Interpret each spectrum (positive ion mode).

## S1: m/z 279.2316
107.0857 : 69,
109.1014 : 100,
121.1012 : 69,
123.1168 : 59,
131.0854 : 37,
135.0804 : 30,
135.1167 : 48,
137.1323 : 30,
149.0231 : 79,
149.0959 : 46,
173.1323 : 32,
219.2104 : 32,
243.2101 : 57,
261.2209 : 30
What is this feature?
Low-mass fragments fit 137.1323 C10H17+, 135.1167 C10H15+, 135.0804 C9H11O+, 123.1168 C9H15+, 109.1014 C8H13+, 107.0857 C8H11+. Retention 6.2 min.

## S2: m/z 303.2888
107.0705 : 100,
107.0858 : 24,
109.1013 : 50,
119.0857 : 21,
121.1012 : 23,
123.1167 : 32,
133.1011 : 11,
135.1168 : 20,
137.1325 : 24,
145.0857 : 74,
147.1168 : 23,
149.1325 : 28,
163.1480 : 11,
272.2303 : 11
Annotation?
Low-mass fragments fit 107.0705 C4H11O3+. Retention 6.2 min.

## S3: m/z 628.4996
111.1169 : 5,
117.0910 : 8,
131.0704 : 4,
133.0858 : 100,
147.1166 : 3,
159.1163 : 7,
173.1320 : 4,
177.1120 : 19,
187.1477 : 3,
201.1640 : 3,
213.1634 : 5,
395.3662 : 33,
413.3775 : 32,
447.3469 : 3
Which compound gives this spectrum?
Low-mass fragments fit 159.1163 C12H15+, 133.0858 C6H13O3+, 117.0910 C6H13O2+. Retention 6.3 min.

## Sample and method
The study covers: Homo sapiens, Felis catus
Instrument: qExactive
Preparation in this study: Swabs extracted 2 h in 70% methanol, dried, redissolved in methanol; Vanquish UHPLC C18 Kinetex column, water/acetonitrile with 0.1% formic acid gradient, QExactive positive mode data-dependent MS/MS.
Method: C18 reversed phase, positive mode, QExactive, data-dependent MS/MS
Extract: 70% methanol swab extract
Title: Fermentation Festival Samples GNPS
Keywords: Fermentation
